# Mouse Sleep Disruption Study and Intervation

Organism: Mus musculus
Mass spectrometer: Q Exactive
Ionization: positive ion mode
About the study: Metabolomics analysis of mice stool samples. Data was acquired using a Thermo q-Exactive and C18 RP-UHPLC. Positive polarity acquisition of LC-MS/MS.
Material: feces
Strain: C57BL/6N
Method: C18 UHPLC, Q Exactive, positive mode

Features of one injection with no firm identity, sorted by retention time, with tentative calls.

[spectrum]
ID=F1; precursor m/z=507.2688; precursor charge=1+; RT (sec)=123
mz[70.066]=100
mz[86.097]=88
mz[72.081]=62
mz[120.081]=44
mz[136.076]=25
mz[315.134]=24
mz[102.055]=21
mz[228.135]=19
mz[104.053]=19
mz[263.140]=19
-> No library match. No formula scored well. By mass alone: 102.055 C4H8NO2+, 86.097 C5H12N+, 72.081 C4H10N+, 70.066 C4H8N+. Commonly read as 86.097 (leucine or isoleucine immonium), 70.066 (proline immonium), though other structures fit.

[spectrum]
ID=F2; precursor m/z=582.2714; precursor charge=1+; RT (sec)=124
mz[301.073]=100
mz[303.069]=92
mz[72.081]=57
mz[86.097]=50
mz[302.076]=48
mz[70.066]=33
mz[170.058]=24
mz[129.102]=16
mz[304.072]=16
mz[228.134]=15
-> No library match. No formula scored well. By mass alone: 86.097 C5H12N+, 72.081 C4H10N+, 70.066 C4H8N+. Commonly read as 86.097 (leucine or isoleucine immonium), 70.066 (proline immonium), though other structures fit.

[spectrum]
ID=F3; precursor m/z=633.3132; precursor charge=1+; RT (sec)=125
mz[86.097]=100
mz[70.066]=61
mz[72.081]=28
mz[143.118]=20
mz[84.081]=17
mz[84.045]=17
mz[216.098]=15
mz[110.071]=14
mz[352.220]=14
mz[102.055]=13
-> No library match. No formula scored well. By mass alone: 102.055 C4H8NO2+, 86.097 C5H12N+, 84.081 C5H10N+, 84.045 C4H6NO+, 72.081 C4H10N+, 70.066 C4H8N+. Commonly read as 86.097 (leucine or isoleucine immonium), 84.081 (lysine or pipecolate immonium), 84.045 (glutamate or glutamine fragment), though other structures fit.

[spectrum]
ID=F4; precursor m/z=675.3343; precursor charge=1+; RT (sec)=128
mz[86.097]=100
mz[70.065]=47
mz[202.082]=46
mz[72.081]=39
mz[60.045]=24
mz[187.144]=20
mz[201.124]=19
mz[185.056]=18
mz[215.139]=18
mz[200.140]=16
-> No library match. No formula scored well. By mass alone: 86.097 C5H12N+, 72.081 C4H10N+, 70.065 C4H8N+, 60.045 C2H6NO+. Commonly read as 70.065 (proline immonium), though other structures fit.

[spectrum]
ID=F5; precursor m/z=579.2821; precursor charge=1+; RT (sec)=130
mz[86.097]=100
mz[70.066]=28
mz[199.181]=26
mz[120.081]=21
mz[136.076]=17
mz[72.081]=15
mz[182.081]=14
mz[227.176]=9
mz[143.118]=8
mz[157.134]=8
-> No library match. No formula scored well. By mass alone: 86.097 C5H12N+, 72.081 C4H10N+, 70.066 C4H8N+. Commonly read as 86.097 (leucine or isoleucine immonium), 70.066 (proline immonium), though other structures fit.

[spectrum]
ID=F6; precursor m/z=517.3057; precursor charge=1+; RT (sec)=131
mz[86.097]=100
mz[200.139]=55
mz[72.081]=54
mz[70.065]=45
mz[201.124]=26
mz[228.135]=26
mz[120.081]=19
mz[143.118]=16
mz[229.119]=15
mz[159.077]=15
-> Best ion formula, uncertain: C23H42N5O8+. What was isolated is the M+1 isotope of that ion. (p = 0.60)

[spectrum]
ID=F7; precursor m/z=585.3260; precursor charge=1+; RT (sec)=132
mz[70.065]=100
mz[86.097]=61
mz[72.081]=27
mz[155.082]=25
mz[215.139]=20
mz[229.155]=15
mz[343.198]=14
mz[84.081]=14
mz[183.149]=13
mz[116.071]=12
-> Ion C26H45N6O9+, likely [M+H]+ of C26H44N6O9; structure open. This scan alone may not settle the call. (p = 0.90).
Annotated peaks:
229.155 C11H21N2O3+
215.139 C10H19N2O3+
183.149 C10H19N2O+
155.082 C7H11N2O2+
116.071 C5H10NO2+
86.097 C5H12N+
84.081 C5H10N+
72.081 C4H10N+
70.065 C4H8N+
Chance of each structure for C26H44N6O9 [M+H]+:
CC(C)CC(NC(=O)C1CCCN1C(=O)C(N)CCC(N)=O)C(=O)NC(CCC(=O)O)C(=O)NC(C(=O)O)C(C)C (in silico): 12%
other: 88%

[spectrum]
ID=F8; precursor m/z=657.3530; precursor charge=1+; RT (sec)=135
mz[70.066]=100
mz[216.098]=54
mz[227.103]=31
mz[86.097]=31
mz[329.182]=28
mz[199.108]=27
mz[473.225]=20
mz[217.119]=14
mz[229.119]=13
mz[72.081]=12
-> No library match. No formula scored well. By mass alone: 86.097 C5H12N+, 72.081 C4H10N+, 70.066 C4H8N+. Commonly read as 86.097 (leucine or isoleucine immonium), 70.066 (proline immonium), though other structures fit.

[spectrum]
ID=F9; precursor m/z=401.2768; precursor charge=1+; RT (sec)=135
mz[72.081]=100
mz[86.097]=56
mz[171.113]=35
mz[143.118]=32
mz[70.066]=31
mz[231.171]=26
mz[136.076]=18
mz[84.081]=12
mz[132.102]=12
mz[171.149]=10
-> Tentatively CCC(C)C(NC(=O)C(NC(=O)C(C)NC(=O)C(N)C(C)C)C(C)C)C(=O)O or a related isomer (C19H36N4O5, [M+H]+). (p = 0.51).
Annotated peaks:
231.171 C11H23N2O3+
171.149 C9H19N2O+
171.113 C8H15N2O2+
143.118 C7H15N2O+
136.076 C8H10NO+
132.102 C6H14NO2+
86.097 C5H12N+
84.081 C5H10N+
72.081 C4H10N+
70.066 C4H8N+

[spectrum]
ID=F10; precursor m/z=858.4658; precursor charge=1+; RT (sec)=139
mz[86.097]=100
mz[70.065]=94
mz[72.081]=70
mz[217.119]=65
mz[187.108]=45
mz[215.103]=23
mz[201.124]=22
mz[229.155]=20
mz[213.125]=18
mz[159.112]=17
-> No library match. No formula scored well. By mass alone: 86.097 C5H12N+, 72.081 C4H10N+, 70.065 C4H8N+. Commonly read as 86.097 (leucine or isoleucine immonium), 70.065 (proline immonium), though other structures fit.

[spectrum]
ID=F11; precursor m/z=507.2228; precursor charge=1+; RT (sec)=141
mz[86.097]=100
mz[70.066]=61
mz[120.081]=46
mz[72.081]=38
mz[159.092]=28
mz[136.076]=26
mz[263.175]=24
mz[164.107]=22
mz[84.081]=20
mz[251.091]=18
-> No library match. No formula scored well. By mass alone: 159.092 C10H11N2+, 86.097 C5H12N+, 84.081 C5H10N+, 72.081 C4H10N+, 70.066 C4H8N+. Commonly read as 159.092 (tryptophan immonium), 86.097 (leucine or isoleucine immonium), 84.081 (lysine or pipecolate immonium), though other structures fit.

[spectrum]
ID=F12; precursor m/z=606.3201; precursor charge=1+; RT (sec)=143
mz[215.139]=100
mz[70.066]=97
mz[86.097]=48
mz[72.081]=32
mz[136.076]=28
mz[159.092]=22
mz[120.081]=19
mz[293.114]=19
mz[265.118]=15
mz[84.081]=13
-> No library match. No formula scored well. By mass alone: 159.092 C10H11N2+, 86.097 C5H12N+, 84.081 C5H10N+, 72.081 C4H10N+, 70.066 C4H8N+. Commonly read as 159.092 (tryptophan immonium), 86.097 (leucine or isoleucine immonium), 70.066 (proline immonium), though other structures fit.

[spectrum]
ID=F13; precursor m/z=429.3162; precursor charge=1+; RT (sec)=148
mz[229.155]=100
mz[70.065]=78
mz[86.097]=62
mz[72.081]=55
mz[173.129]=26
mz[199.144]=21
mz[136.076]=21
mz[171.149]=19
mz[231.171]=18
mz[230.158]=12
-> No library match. No formula scored well. By mass alone: 86.097 C5H12N+, 72.081 C4H10N+, 70.065 C4H8N+. Commonly read as 86.097 (leucine or isoleucine immonium), 70.065 (proline immonium), though other structures fit.

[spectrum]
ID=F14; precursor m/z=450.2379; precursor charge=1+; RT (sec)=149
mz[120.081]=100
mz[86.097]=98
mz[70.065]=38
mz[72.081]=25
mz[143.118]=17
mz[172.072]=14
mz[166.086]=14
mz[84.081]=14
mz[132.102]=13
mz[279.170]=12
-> Ion C21H32N5O6+, likely [M+H]+ of C21H31N5O6; structure open. Likely class: Polypeptides. This scan alone may not settle the call. (p = 0.86).
Annotated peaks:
279.170 C15H23N2O3+
172.072 C6H10N3O3+
166.086 C9H12NO2+
143.118 C7H15N2O+
132.102 C6H14NO2+
86.097 C5H12N+
84.081 C5H10N+
72.081 C4H10N+
70.065 C4H8N+

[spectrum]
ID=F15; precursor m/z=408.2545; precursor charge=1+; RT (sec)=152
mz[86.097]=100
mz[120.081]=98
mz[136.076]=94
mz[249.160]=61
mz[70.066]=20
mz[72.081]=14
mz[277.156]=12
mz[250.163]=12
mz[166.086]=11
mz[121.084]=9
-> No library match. No formula scored well. By mass alone: 86.097 C5H12N+, 72.081 C4H10N+, 70.066 C4H8N+. Commonly read as 86.097 (leucine or isoleucine immonium), 70.066 (proline immonium), though other structures fit.

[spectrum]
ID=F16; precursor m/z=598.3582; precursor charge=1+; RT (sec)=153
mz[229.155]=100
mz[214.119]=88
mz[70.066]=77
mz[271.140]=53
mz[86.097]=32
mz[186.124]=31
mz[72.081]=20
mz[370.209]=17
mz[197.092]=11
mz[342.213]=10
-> Best ion formula, uncertain: C27H48N7O8+. This scan alone may not settle the call. (p = 0.75).
Annotated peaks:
370.209 C16H28N5O5+
229.155 C11H21N2O3+
214.119 C9H16N3O3+
197.092 C9H13N2O3+
186.124 C8H16N3O2+
86.097 C5H12N+
72.081 C4H10N+
70.066 C4H8N+

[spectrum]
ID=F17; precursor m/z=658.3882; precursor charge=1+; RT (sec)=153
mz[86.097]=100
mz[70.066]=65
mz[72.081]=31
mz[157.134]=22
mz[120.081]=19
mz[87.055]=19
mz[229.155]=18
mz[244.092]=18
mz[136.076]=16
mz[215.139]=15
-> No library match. No formula scored well. By mass alone: 87.055 C3H7N2O+, 86.097 C5H12N+, 72.081 C4H10N+, 70.066 C4H8N+. Commonly read as 86.097 (leucine or isoleucine immonium), 70.066 (proline immonium), though other structures fit.

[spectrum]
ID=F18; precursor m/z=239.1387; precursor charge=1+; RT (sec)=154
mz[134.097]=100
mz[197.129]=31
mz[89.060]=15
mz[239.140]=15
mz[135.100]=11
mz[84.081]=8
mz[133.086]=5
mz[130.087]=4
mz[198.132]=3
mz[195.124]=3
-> Best ion formula, uncertain: C12H19N2O3+. Likely class: Carboxylic acids and derivatives. (p = 0.72).
Annotated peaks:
239.140 C12H19N2O3+ precursor
197.129 C10H17N2O2+ (loss of C2H2O)
134.097 C9H12N+
130.087 C6H12NO2+
84.081 C5H10N+
Chance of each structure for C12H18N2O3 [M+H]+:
CC(=O)NC(CCCCn1cccc1)C(=O)O (in silico): 17%
other: 83%

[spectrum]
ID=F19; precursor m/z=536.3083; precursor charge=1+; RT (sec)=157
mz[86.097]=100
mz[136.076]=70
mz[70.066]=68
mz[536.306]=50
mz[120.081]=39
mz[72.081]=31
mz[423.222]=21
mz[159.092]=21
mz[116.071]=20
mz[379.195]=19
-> Best ion formula, uncertain: C26H42N5O7+. This scan alone may not settle the call. (p = 0.70).
Annotated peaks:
536.306 C26H42N5O7+ precursor
423.222 C20H31N4O6+
159.092 C10H11N2+
136.076 C8H10NO+
116.071 C5H10NO2+
86.097 C5H12N+
72.081 C4H10N+
70.066 C4H8N+

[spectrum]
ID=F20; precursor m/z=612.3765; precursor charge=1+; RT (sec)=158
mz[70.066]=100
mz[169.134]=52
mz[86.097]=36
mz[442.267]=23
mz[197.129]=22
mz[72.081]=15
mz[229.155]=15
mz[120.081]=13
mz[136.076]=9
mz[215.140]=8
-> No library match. No formula scored well. By mass alone: 86.097 C5H12N+, 72.081 C4H10N+, 70.066 C4H8N+. Commonly read as 86.097 (leucine or isoleucine immonium), 70.066 (proline immonium), though other structures fit.

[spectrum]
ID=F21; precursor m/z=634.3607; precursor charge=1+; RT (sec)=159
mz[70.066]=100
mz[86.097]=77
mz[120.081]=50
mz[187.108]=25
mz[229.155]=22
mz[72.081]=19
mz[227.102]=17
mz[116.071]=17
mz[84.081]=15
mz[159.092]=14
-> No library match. No formula scored well. By mass alone: 116.071 C5H10NO2+, 86.097 C5H12N+, 84.081 C5H10N+, 72.081 C4H10N+, 70.066 C4H8N+. Commonly read as 86.097 (leucine or isoleucine immonium), 84.081 (lysine or pipecolate immonium), 70.066 (proline immonium), though other structures fit.

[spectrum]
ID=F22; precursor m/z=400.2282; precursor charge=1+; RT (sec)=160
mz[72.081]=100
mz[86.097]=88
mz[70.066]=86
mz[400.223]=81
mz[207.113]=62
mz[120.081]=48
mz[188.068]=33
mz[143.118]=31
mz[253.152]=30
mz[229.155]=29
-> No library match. No formula scored well. By mass alone: 86.097 C5H12N+, 72.081 C4H10N+, 70.066 C4H8N+. Commonly read as 86.097 (leucine or isoleucine immonium), 70.066 (proline immonium), though other structures fit.

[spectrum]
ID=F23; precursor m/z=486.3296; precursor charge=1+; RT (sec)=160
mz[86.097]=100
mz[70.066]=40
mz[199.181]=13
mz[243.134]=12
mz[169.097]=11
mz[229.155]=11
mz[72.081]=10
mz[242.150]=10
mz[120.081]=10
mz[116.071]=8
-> Ion C23H44N5O6+, likely [M+H]+ of C23H43N5O6; structure open. (p = 0.88).
Annotated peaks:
243.134 C11H19N2O4+
242.150 C11H20N3O3+
229.155 C11H21N2O3+
199.181 C11H23N2O+
169.097 C8H13N2O2+
116.071 C5H10NO2+
86.097 C5H12N+
72.081 C4H10N+
70.066 C4H8N+

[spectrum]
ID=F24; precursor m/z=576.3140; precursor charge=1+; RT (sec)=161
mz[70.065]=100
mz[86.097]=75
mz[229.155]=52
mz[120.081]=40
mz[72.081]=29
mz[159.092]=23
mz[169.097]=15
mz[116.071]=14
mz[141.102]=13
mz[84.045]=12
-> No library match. No formula scored well. By mass alone: 159.092 C10H11N2+, 116.071 C5H10NO2+, 86.097 C5H12N+, 84.045 C4H6NO+, 72.081 C4H10N+, 70.065 C4H8N+. Commonly read as 159.092 (tryptophan immonium), 86.097 (leucine or isoleucine immonium), 70.065 (proline immonium), though other structures fit.

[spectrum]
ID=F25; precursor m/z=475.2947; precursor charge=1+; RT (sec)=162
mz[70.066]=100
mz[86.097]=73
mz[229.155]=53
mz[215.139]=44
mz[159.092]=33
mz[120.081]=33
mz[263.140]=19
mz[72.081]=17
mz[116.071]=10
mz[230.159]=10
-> Ion C25H39N4O5+, likely [M+H]+ of C25H38N4O5; structure open. This scan alone may not settle the call. (p = 0.83).
Annotated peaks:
263.140 C14H19N2O3+
229.155 C11H21N2O3+
215.139 C10H19N2O3+
159.092 C10H11N2+
116.071 C5H10NO2+
86.097 C5H12N+
72.081 C4H10N+
70.066 C4H8N+
Chance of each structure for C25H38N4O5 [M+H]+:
CCC(C)C(N)C(=O)NC(Cc1ccccc1)C(=O)N1CCCC1C(=O)NC(C(=O)O)C(C)C (in silico): 11%
CCC(C)C(NC(=O)C(N)Cc1ccccc1)C(=O)N1CCCC1C(=O)NC(C(=O)O)C(C)C (in silico): 4%
other: 85%

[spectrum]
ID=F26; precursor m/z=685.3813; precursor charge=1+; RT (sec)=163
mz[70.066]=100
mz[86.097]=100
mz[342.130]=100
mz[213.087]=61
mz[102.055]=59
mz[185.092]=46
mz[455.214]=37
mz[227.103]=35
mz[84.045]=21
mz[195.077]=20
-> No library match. No formula scored well. By mass alone: 102.055 C4H8NO2+, 86.097 C5H12N+, 84.045 C4H6NO+, 70.066 C4H8N+. Commonly read as 86.097 (leucine or isoleucine immonium), 84.045 (glutamate or glutamine fragment), 70.066 (proline immonium), though other structures fit.

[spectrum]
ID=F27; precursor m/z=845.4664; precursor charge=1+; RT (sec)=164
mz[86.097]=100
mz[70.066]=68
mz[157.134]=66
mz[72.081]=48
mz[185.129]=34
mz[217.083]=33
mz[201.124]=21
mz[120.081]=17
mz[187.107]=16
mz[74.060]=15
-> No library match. No formula scored well. By mass alone: 86.097 C5H12N+, 74.060 C3H8NO+, 72.081 C4H10N+, 70.066 C4H8N+. Commonly read as 86.097 (leucine or isoleucine immonium), 70.066 (proline immonium), though other structures fit.

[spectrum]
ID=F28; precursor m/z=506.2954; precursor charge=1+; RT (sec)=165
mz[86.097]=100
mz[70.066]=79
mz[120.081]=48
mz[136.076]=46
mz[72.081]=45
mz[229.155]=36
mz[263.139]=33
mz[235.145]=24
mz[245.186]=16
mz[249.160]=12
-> Best ion formula, uncertain: C25H40N5O6+. (p = 0.70).
Annotated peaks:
263.139 C14H19N2O3+
249.160 C14H21N2O2+
245.186 C12H25N2O3+
235.145 C13H19N2O2+
229.155 C11H21N2O3+
136.076 C8H10NO+
86.097 C5H12N+
72.081 C4H10N+
70.066 C4H8N+

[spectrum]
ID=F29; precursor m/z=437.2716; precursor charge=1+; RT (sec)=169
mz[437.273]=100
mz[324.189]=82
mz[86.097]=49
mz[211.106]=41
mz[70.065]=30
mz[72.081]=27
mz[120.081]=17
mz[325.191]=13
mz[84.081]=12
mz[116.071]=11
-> Ion C20H38N4NaO5+, likely [M+Na]+ of C20H38N4O5; structure open. (p = 0.80).
Annotated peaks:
437.273 C20H38N4NaO5+ precursor
324.189 C14H27N3NaO4+
211.106 C8H16N2NaO3+
116.071 C5H10NO2+
86.097 C5H12N+
84.081 C5H10N+
72.081 C4H10N+
70.065 C4H8N+

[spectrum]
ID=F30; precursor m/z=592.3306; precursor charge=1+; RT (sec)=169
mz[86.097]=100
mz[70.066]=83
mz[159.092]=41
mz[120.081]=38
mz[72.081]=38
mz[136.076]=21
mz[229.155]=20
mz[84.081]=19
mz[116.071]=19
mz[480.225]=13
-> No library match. No formula scored well. By mass alone: 159.092 C10H11N2+, 116.071 C5H10NO2+, 86.097 C5H12N+, 84.081 C5H10N+, 72.081 C4H10N+, 70.066 C4H8N+. Commonly read as 159.092 (tryptophan immonium), 86.097 (leucine or isoleucine immonium), 84.081 (lysine or pipecolate immonium), though other structures fit.

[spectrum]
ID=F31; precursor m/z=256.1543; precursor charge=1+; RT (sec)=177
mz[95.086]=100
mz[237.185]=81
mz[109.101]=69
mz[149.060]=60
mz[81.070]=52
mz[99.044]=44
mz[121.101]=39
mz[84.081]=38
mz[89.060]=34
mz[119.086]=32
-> Best ion formula, uncertain: C13H22NO4+. (p = 0.57).
Annotated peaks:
121.101 C9H13+
119.086 C9H11+
109.101 C8H13+
99.044 C5H7O2+
95.086 C7H11+
89.060 C4H9O2+
84.081 C5H10N+
81.070 C6H9+

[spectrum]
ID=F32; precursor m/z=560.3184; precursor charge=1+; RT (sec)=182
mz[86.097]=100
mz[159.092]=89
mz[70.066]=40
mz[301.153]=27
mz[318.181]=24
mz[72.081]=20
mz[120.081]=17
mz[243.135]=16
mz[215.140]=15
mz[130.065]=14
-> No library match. No formula scored well. By mass alone: 130.065 C9H8N+, 86.097 C5H12N+, 72.081 C4H10N+, 70.066 C4H8N+. Commonly read as 86.097 (leucine or isoleucine immonium), 70.066 (proline immonium), though other structures fit.

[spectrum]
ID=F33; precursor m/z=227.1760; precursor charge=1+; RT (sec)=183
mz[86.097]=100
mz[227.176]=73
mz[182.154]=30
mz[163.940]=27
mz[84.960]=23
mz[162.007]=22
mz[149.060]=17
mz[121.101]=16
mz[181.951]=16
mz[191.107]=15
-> Best ion formula, uncertain: C12H23N2O2+. Likely class: Carboxylic acids and derivatives. (p = 0.55).
Annotated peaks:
227.176 C12H23N2O2+ precursor
182.154 C11H20NO+ (loss of CH3NO)
121.101 C9H13+
86.097 C5H12N+
Chance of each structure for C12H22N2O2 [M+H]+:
Cyclo-(Leu-Ile), CCC(C)C1N=C(O)C(CC(C)C)N=C1O: 18%
Cyclo(L-leucyl-leucyl), CC(C)CC1NC(=O)C(CC(C)C)NC1=O: 7%
cyclo(L-isoleucyl-isoleucyl), CCC(C)C1NC(=O)C(C(C)CC)NC1=O: 3%
other: 72%

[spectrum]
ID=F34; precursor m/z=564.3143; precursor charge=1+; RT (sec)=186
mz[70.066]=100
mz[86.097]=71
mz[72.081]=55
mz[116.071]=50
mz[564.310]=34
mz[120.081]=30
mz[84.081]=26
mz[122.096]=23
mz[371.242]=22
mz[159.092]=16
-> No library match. No formula scored well. By mass alone: 122.096 C8H12N+, 116.071 C5H10NO2+, 86.097 C5H12N+, 84.081 C5H10N+, 72.081 C4H10N+, 70.066 C4H8N+. Commonly read as 86.097 (leucine or isoleucine immonium), 84.081 (lysine or pipecolate immonium), 70.066 (proline immonium), though other structures fit.
